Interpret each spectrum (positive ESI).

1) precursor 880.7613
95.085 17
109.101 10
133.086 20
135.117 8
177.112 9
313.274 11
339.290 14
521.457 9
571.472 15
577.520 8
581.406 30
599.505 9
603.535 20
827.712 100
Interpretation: Ion formula probably C53H102NO8+. Eluted at 491 s. Collision energy 35.
Peak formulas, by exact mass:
827.712: C53H95O6+ (loss of 2 H2O + NH3)
603.535: C39H71O4+
577.520: C37H69O4+
521.457: C33H61O4+
339.290: C21H39O3+
313.274: C19H37O3+
109.101: C8H13+
95.085: C7H11+

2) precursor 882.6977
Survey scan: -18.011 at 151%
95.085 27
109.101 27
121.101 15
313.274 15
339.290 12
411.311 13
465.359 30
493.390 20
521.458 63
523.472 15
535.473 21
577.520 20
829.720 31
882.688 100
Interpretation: Fragments with one fitting formula: 109.101 C8H13+, 95.085 C7H11+. Eluted at 491 s. Collision energy 35.

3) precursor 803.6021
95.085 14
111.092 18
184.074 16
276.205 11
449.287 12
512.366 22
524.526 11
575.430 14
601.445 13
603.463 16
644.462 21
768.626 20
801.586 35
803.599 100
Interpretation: Fragments with one fitting formula: 111.092 C6H11N2+, 95.085 C7H11+. Eluted at 491 s. Collision energy 35.

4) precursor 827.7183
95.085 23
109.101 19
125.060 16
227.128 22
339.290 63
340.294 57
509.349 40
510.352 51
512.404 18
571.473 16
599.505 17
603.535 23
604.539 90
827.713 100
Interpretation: Fragments with one fitting formula: 125.060 C7H9O2+, 109.101 C8H13+, 95.085 C7H11+. The spectrum may be mixed. Eluted at 491 s. Collision energy 35.

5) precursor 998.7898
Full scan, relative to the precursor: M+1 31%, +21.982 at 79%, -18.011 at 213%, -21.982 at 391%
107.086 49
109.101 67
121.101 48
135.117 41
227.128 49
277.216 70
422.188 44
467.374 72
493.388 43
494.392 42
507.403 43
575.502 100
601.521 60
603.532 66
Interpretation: Fragments with one fitting formula: 109.101 C8H13+, 107.086 C8H11+. Eluted at 492 s. Collision energy 35.

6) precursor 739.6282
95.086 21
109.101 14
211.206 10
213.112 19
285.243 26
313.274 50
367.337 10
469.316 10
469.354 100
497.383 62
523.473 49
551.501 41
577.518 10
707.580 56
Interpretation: Fragments with one fitting formula: 109.101 C8H13+, 95.086 C7H11+. Eluted at 492 s. Collision energy 35.

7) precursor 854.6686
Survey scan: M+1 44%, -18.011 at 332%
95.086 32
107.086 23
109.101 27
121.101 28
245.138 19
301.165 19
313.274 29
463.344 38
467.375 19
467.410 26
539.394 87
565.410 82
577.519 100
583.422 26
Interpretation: Fragments with one fitting formula: 109.101 C8H13+, 107.086 C8H11+, 95.086 C7H11+. Eluted at 492 s. Collision energy 35.

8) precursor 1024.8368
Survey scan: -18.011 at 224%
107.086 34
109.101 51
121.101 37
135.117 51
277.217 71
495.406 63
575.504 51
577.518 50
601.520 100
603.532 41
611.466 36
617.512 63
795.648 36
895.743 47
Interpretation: Ion formula probably C67H110NO6+. A better scan would help confirm this. (p = 0.71). Eluted at 493 s. Collision energy 35.
Peak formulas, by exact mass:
895.743: C60H97NO4+•
795.648: C51H87O6+
617.512: C39H69O5+
611.466: C39H63O5+
603.532: C39H71O4+
601.520: C39H69O4+
577.518: C37H69O4+
575.504: C37H67O4+
495.406: C30H55O5+
277.217: C18H29O2+
109.101: C8H13+
107.086: C8H11+

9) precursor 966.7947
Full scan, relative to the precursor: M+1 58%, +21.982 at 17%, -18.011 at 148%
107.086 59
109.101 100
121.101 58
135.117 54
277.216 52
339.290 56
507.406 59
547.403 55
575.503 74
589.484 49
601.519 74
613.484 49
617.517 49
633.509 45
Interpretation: Fragments with one fitting formula: 109.101 C8H13+, 107.086 C8H11+. Eluted at 493 s. Collision energy 35.

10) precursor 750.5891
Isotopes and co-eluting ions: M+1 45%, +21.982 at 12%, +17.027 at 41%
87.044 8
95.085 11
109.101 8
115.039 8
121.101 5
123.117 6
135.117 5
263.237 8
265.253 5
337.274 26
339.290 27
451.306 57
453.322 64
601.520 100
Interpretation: Ion formula probably C44H80NO8+. Eluted at 493 s. Collision energy 35.
Peak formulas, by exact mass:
601.520: C39H69O4+ (loss of C5H11NO4)
453.322: C26H45O6+
451.306: C26H43O6+
339.290: C21H39O3+
337.274: C21H37O3+
265.253: C18H33O+
263.237: C18H31O+
123.117: C9H15+
115.039: C5H7O3+
109.101: C8H13+
95.085: C7H11+
87.044: C4H7O2+

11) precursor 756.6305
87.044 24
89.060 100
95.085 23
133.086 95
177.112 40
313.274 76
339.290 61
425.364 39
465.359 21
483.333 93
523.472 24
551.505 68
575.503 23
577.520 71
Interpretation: Fragments with one fitting formula: 95.085 C7H11+, 89.060 C4H9O2+, 87.044 C4H7O2+. Often a marker: 89.060 (polyethylene glycol unit); isomers are possible. Eluted at 494 s. Collision energy 35.

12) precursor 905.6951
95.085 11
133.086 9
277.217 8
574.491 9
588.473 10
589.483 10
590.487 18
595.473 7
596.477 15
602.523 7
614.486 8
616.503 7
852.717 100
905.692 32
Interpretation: Fragments with one fitting formula: 95.085 C7H11+. The spectrum may be mixed. Eluted at 495 s. Collision energy 35.

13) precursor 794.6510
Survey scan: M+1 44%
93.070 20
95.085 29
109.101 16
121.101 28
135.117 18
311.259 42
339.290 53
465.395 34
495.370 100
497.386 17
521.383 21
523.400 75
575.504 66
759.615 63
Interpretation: Ion formula probably C47H88NO8+. Eluted at 495 s. Collision energy 35.
Peak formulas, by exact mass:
759.615: C47H83O7+ (loss of H2O + NH3)
575.504: C37H67O4+
523.400: C31H55O6+
521.383: C31H53O6+
497.386: C29H53O6+
495.370: C29H51O6+
465.395: C29H53O4+
339.290: C21H39O3+
311.259: C19H35O3+
109.101: C8H13+
95.085: C7H11+
93.070: C7H9+

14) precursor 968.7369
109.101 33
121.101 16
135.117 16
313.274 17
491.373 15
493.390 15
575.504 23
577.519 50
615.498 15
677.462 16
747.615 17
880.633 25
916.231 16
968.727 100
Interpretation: Fragments with one fitting formula: 109.101 C8H13+. The spectrum may be mixed. Eluted at 495 s. Collision energy 35.

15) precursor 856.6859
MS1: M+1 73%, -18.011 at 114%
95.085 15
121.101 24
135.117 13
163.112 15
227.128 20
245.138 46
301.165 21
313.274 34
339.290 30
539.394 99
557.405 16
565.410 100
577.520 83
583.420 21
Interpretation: Ion formula probably C49H94NO10+. (p = 0.62). Eluted at 495 s. Collision energy 35.
Peak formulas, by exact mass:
583.420: C33H59O8+
577.520: C37H69O4+
557.405: C31H57O8+
539.394: C31H55O7+
339.290: C21H39O3+
313.274: C19H37O3+
301.165: C15H25O6+
245.138: C12H21O5+
227.128: C12H19O4+
163.112: C11H15O+
95.085: C7H11+

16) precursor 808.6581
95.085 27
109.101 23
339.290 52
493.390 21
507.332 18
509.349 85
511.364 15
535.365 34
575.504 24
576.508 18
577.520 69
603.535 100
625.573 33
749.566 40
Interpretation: Ion formula probably C48H88NO8+. Eluted at 496 s. Collision energy 35.

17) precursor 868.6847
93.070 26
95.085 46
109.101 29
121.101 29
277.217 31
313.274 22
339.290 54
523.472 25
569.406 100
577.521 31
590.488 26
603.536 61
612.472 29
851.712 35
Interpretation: Fragments with one fitting formula: 109.101 C8H13+, 95.085 C7H11+, 93.070 C7H9+. Eluted at 497 s. Collision energy 35.

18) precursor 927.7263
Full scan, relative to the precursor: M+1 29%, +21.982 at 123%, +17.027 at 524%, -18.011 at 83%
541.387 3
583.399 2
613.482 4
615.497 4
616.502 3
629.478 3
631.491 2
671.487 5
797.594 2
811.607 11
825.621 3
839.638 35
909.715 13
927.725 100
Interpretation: Ion C55H100NaO9+, likely [M+Na]+ of C55H100O9; structure open. Class: Glycerolipids. (p = 0.77). Eluted at 497 s. Collision energy 35.
Peak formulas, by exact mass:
927.725: precursor
909.715: C55H98NaO8+ (loss of H2O)
839.638: C50H88NaO8+ (loss of C5H12O)
825.621: C49H86NaO8+ (loss of C6H14O)
811.607: C48H84NaO8+ (loss of C7H16O)
671.487: C39H68NaO7+
583.399: C34H56NaO6+
541.387: C32H54NaO5+

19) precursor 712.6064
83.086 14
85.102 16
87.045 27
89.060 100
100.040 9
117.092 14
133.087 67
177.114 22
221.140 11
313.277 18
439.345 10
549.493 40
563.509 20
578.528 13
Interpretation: Fragments with one fitting formula: 89.060 C4H9O2+, 87.045 C4H7O2+, 85.102 C6H13+, 83.086 C6H11+. Often a marker: 89.060 (polyethylene glycol unit); isomers are possible. The spectrum may be mixed. Eluted at 497 s. Collision energy 35.

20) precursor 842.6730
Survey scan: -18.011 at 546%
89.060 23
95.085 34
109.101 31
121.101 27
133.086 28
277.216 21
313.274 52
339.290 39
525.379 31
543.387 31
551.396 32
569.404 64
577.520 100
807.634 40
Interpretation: Ion formula probably C48H92NO10+. Another ion of the same compound would help confirm this. (p = 0.73). Eluted at 497 s. Collision energy 35.
Peak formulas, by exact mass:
807.634: C48H87O9+ (loss of H2O + NH3)
577.520: C37H69O4+
569.404: C32H57O8+
543.387: C30H55O8+
525.379: C30H53O7+
339.290: C21H39O3+
313.274: C19H37O3+
277.216: C18H29O2+
109.101: C8H13+
95.085: C7H11+

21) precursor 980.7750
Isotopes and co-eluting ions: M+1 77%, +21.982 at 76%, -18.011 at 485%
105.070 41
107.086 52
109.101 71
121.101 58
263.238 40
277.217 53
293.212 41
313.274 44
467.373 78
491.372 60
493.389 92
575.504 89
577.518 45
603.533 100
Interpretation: Fragments with one fitting formula: 109.101 C8H13+, 107.086 C8H11+, 105.070 C8H9+. Eluted at 498 s. Collision energy 35.

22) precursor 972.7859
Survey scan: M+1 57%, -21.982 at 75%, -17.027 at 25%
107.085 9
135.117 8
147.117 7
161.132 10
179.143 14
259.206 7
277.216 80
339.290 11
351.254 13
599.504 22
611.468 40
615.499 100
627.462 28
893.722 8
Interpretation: Fragments with one fitting formula: 161.132 C12H17+, 147.117 C11H15+, 107.085 C8H11+. Eluted at 498 s. Collision energy 35.

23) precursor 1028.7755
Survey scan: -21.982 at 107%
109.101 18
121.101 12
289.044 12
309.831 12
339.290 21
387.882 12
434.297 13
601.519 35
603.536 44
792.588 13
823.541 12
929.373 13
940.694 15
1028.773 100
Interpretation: Fragments with one fitting formula: 109.101 C8H13+. Eluted at 498 s. Collision energy 35.

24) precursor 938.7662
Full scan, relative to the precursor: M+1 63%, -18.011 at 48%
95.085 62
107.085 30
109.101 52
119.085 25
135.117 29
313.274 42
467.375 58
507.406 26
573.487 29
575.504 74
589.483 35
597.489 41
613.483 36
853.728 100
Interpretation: Fragments with one fitting formula: 119.085 C9H11+, 109.101 C8H13+, 107.085 C8H11+, 95.085 C7H11+. Eluted at 498 s. Collision energy 35.

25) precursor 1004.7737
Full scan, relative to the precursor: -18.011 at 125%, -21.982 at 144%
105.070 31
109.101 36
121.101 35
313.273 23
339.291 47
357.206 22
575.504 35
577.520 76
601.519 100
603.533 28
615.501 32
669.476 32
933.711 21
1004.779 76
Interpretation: Fragments with one fitting formula: 109.101 C8H13+, 105.070 C8H9+. Eluted at 499 s. Collision energy 35.

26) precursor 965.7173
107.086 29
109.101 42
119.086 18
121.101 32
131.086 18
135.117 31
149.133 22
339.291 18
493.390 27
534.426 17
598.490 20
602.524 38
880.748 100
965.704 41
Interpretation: Fragments with one fitting formula: 149.133 C11H17+, 131.086 C10H11+, 119.086 C9H11+, 109.101 C8H13+, 107.086 C8H11+. The spectrum may be mixed. Eluted at 499 s. Collision energy 35.

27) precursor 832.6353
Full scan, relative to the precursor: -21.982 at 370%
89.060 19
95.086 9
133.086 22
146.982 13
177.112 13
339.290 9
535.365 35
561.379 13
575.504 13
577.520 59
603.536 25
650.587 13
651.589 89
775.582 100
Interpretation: Fragments with one fitting formula: 95.086 C7H11+, 89.060 C4H9O2+. Often a marker: 89.060 (polyethylene glycol unit); isomers are possible. Eluted at 499 s. Collision energy 35.

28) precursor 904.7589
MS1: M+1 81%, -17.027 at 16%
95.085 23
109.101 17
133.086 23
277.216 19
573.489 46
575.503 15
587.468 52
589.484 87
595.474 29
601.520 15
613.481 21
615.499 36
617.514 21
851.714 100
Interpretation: Ion formula probably C55H102NO8+. Eluted at 499 s. Collision energy 35.
Peak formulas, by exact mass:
851.714: C55H95O6+ (loss of 2 H2O + NH3)
617.514: C39H69O5+
615.499: C39H67O5+
601.520: C39H69O4+
589.484: C37H65O5+
587.468: C37H63O5+
575.503: C37H67O4+
573.489: C37H65O4+
277.216: C18H29O2+
109.101: C8H13+
95.085: C7H11+

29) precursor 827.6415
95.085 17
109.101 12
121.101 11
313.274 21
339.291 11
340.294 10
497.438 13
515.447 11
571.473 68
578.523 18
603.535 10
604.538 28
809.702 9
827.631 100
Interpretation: Fragments with one fitting formula: 109.101 C8H13+, 95.085 C7H11+. Eluted at 499 s. Collision energy 35.

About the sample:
Organism or sample type: Homo sapiens
Instrument: Obitrap ID-X Tribrid
Decomposition stage: Fresh
Time: 2-10 days (fresh, pre-placement)
Clinical group: deceased body donor
Method: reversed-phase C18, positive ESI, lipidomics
Material: tibial bone
Title: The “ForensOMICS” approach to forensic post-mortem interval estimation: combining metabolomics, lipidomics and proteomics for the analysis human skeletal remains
